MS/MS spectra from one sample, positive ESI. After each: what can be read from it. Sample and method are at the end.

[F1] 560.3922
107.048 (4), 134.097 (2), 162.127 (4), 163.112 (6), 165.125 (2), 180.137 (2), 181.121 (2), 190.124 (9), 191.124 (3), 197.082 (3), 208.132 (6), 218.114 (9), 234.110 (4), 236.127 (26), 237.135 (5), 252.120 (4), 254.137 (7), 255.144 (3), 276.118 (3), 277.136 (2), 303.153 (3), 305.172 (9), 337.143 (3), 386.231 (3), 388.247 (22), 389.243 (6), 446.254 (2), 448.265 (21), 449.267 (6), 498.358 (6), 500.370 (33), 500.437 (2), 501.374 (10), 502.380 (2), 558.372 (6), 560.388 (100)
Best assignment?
Ion C31H55NNaO6+, likely [M+Na]+ of C31H55NO6; structure open. Confidence 0.83. RT = 8.4 min.
Peaks:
  560.388 C31H55NNaO6+ (precursor)
  500.370 C29H51NNaO4+ (loss of C2H4O2)
  448.265 C23H39NNaO6+
  446.254 C23H37NNaO6+
  388.247 C21H35NNaO4+
  386.231 C21H33NNaO4+
  276.118 C13H19NNaO4+
  252.120 C11H19NNaO4+
  218.114 C11H17NNaO2+
  208.132 C12H18NO2+
  197.082 C10H13O4+
  181.121 C11H17O2+
  165.125 C9H18NaO+
  163.112 C11H15O+
  162.127 C11H16N+
  134.097 C9H12N+
  107.048 C7H7O+

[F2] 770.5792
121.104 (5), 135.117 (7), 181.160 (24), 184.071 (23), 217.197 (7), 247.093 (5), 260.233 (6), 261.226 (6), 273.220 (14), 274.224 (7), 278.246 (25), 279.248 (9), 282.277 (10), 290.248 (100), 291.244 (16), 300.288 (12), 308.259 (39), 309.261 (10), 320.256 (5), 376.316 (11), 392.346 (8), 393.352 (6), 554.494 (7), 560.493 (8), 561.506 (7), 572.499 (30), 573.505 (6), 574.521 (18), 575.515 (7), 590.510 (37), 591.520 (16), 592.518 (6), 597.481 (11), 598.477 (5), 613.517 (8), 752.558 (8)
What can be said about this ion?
Probably HexCer 37:3;O4, C43H79NO10, as [M+H]+. Confidence 0.85. RT = 8.7 min.
Peaks:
  613.517 C40H69O4+
  591.520 C34H71O7+
  575.515 C41H67O+
  574.521 C37H68NO3+
  393.352 C29H45+
  320.256 C20H34NO2+
  308.259 C19H34NO2+
  300.288 C18H38NO2+
  290.248 C19H32NO+
  282.277 C18H36NO+
  278.246 C18H32NO+
  273.220 C19H29O+
  181.160 C12H21O+
  135.117 C10H15+

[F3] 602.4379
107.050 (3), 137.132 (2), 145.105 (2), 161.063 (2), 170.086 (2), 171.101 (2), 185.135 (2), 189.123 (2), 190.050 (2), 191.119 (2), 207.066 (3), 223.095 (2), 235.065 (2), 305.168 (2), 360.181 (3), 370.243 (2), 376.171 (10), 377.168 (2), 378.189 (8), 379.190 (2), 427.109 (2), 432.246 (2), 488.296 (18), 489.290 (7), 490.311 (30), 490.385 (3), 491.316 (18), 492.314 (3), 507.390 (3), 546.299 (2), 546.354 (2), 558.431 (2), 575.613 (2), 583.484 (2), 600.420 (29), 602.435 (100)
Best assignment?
Best ion formula, uncertain: C34H61NNaO6+. This scan alone may not settle the call. Confidence 0.79. RT = 8.9 min.
Peaks:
  602.435 C34H61NNaO6+ (precursor)
  490.311 C26H45NNaO6+
  488.296 C26H43NNaO6+
  378.189 C18H29NNaO6+
  376.171 C18H27NNaO6+
  207.066 C11H11O4+
  190.050 C10H8NO3+
  171.101 C9H15O3+
  137.132 C10H17+
  107.050 C7H7O+

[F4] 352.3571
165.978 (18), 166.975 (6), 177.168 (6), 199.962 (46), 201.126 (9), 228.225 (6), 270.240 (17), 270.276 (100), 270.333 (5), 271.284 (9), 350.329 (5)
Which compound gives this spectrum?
Composition C23H46NO+; not identified further. This scan alone may not settle the call. Some main peaks are unassigned, so the spectrum may be mixed. RT = 8.6 min

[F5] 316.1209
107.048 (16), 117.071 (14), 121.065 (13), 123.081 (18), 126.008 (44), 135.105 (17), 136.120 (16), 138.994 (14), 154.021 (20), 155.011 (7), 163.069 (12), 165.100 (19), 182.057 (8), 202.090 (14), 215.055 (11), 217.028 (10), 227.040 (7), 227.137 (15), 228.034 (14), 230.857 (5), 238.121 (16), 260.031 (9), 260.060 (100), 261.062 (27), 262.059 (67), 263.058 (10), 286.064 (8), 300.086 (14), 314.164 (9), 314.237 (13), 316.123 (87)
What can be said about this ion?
Composition C17H19ClN3O+; not identified further. RT = 8.3 min

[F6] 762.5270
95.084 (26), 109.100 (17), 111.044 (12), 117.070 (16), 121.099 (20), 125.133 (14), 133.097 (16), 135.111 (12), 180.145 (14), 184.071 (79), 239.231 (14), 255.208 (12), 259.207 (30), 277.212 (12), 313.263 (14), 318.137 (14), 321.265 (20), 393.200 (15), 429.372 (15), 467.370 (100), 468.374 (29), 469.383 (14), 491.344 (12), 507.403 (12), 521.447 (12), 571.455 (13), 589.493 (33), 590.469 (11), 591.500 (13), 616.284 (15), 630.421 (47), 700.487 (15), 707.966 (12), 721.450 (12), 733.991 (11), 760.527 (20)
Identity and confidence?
Ion C40H77NO10P+, likely [M+H]+ of C40H76NO10P; structure open. Likely class: Glycerophospholipids. Confidence 0.75. RT = 8.4 min.
Peaks:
  700.487 C38H71NO8P+ (loss of C2H6O2)
  591.500 C37H67O5+
  589.493 C34H70O5P+
  571.455 C33H63O7+
  507.403 C31H55O5+
  469.383 C28H54O3P+
  467.370 C28H51O5+
  429.372 C29H49O2+
  393.200 C18H34O7P+
  259.207 C18H27O+
  125.133 C9H17+
  117.070 C9H9+
  111.044 C6H7O2+
  109.100 C8H13+

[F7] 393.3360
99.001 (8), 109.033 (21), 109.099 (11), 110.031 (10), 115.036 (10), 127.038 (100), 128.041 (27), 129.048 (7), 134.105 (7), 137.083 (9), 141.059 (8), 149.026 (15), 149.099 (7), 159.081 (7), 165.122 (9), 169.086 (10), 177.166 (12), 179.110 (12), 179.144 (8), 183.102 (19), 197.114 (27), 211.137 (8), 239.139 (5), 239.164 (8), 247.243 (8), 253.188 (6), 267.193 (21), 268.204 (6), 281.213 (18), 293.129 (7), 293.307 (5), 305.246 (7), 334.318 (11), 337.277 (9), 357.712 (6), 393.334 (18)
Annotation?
Best ion formula, uncertain: C25H45O3+. RT = 8.8 min

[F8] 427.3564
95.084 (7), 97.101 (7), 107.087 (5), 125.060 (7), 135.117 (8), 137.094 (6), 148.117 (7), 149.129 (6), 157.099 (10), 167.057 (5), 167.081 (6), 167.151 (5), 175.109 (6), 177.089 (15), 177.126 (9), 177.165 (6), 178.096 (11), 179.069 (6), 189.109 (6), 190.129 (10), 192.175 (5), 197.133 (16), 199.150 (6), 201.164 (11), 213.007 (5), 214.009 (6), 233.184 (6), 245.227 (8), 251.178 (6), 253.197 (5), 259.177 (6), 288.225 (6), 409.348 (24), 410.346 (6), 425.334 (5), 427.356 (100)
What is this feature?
Composition C29H47O2+; not identified further. RT = 8.5 min

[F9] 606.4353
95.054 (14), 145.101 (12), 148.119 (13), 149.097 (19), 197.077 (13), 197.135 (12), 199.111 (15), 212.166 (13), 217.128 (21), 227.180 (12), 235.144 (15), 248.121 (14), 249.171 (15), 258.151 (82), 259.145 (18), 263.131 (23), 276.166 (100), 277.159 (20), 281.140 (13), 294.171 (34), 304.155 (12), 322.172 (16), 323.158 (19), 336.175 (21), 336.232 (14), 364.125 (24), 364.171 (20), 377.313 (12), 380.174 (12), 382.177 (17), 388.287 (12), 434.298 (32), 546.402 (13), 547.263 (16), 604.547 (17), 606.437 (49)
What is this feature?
By mass alone: 149.097 C10H13O+, 145.101 C11H13+. RT = 8.6 min

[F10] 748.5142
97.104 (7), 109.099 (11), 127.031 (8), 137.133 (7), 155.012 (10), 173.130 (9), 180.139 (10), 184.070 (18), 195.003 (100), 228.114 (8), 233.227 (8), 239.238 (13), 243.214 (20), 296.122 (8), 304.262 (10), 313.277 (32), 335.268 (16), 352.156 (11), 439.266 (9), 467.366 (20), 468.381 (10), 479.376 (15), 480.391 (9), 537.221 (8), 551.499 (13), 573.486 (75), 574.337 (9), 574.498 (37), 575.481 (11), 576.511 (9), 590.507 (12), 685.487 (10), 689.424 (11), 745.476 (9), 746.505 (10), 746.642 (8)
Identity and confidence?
Best ion formula, uncertain: C39H75NO10P+. This scan alone may not settle the call. Confidence 0.72. RT = 8.3 min.
Peaks:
  576.511 C33H71NO4P+
  575.481 C33H68O5P+
  574.498 C33H69NO4P+
  573.486 C37H65O4+
  551.499 C35H67O4+
  480.391 C25H54NO7+
  468.381 C24H55NO5P+
  467.366 C28H52O3P+
  439.266 C24H39O7+
  352.156 C21H22NO4+
  335.268 C18H40O3P+
  304.262 C20H34NO+
  239.238 C16H31O+
  233.227 C17H29+
  195.003 C5H8O6P+
  180.139 C11H18NO+
  137.133 C10H17+

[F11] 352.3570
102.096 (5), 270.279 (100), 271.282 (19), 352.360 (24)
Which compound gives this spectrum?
Ion C23H46NO+, likely [M+H]+ of C23H45NO; structure open. Confidence 0.90. RT = 8.5 min.
Possible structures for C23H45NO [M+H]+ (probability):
  N-cyclohexylheptadecanamide, CCCCCCCCCCCCCCCCC(=O)NC1CCCCC1: 0.25
  CCCCCCCCCCCCCCCC(=O)N(C)C1CCCCC1 (in silico): 0.04
  other: 0.71
Peaks:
  352.360 C23H46NO+ (precursor)
  270.279 C17H36NO+ (loss of C6H10)

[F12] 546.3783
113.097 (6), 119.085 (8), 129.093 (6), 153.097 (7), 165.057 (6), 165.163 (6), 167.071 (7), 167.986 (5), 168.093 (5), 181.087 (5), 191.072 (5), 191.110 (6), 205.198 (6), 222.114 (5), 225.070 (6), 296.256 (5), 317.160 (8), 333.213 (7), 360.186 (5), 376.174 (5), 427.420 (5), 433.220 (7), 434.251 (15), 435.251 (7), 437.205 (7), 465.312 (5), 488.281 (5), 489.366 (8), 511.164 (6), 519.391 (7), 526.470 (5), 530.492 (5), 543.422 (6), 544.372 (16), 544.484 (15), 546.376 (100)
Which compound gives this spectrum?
By mass alone: 165.163 C12H21+, 119.085 C9H11+, 113.097 C7H13O+. RT = 8.2 min

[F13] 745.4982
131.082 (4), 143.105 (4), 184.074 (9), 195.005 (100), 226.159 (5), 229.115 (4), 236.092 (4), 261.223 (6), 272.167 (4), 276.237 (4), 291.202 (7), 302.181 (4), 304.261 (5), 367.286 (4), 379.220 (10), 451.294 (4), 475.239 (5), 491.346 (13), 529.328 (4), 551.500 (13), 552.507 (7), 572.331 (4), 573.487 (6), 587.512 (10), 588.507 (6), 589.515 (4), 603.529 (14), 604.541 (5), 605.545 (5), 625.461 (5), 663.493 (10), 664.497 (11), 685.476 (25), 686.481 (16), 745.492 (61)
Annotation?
Ion C38H75NaO10P+, likely [M+Na]+ of C38H75O10P; structure open. Confidence 0.92. RT = 8.5 min.
Peaks:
  745.492 C38H75NaO10P+ (precursor)
  685.476 C36H71NaO8P+ (loss of C2H4O2)
  605.545 C37H74NaO4+
  603.529 C37H72NaO4+
  589.515 C36H70NaO4+
  587.512 C35H72O4P+
  529.328 C26H51NaO7P+
  475.239 C21H41NaO8P+
  451.294 C24H45NaO4P+
  367.286 C22H39O4+

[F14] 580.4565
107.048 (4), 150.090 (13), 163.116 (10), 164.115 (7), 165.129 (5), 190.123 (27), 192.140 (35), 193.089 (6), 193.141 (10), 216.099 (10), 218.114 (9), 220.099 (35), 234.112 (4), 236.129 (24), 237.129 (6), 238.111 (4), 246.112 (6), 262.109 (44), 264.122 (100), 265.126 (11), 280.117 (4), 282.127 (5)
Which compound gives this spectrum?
Best ion formula, uncertain: C34H62NO6+. Another ion of the same compound would help confirm this. Confidence 0.78. RT = 8.9 min.
Peaks:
  280.117 C14H18NO5+
  264.122 C14H18NO4+
  262.109 C14H16NO4+
  246.112 C14H16NO3+
  236.129 C13H18NO3+
  234.112 C13H16NO3+
  190.123 C12H16NO+
  150.090 C9H12NO+
  107.048 C7H7O+

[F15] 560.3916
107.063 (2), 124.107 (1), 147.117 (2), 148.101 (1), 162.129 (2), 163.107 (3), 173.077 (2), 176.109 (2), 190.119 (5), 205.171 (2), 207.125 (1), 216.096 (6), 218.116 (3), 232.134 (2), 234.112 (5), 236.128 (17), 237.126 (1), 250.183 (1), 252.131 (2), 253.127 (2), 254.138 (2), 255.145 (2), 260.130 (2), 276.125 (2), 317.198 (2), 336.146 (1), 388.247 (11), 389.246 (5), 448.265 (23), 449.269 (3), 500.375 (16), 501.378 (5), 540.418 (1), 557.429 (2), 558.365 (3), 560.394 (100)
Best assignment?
Ion C31H55NNaO6+, likely [M+Na]+ of C31H55NO6; structure open. Confidence 0.77. RT = 8.4 min.
Peaks:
  560.394 C31H55NNaO6+ (precursor)
  500.375 C31H50NO4+ (loss of H5NaO2)
  448.265 C23H39NNaO6+
  388.247 C21H35NNaO4+
  254.138 C13H20NO4+
  236.128 C13H18NO3+
  234.112 C13H16NO3+
  232.134 C14H18NO2+
  190.119 C10H17NNaO+
  162.129 C11H16N+
  147.117 C11H15+

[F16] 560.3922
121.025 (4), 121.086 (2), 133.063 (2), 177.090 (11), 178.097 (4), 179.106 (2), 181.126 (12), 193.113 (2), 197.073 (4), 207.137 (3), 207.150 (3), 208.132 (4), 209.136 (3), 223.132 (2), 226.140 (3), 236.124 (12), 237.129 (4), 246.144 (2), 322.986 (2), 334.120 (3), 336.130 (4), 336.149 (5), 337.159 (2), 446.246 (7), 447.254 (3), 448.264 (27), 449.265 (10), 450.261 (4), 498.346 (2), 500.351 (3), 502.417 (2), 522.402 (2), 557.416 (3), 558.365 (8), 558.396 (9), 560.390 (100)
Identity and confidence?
Ion C31H55NNaO6+, likely [M+Na]+ of C31H55NO6; structure open. This scan alone may not settle the call. Confidence 0.78. RT = 8.3 min.
Peaks:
  560.390 C31H55NNaO6+ (precursor)
  448.264 C23H39NNaO6+
  446.246 C23H37NNaO6+
  337.159 C16H26NaO6+
  246.144 C13H21NNaO2+
  236.124 C11H19NNaO3+
  226.140 C10H21NNaO3+
  223.132 C13H19O3+
  209.136 C9H21O5+
  179.106 C11H15O2+
  177.090 C11H13O2+
  121.086 C5H13O3+
  121.025 C5H6NaO2+

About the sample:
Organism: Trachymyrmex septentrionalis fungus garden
Instrument: maXis
Preparation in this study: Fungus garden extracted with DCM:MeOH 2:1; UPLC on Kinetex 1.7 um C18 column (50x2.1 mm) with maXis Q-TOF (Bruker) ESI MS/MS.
Extract: DCM:MeOH 2:1
Method: C18 UHPLC, maXis Q-TOF ESI
Material: fungus garden
Study: 20180213 NSF FGA metadata MassIVE
Accession: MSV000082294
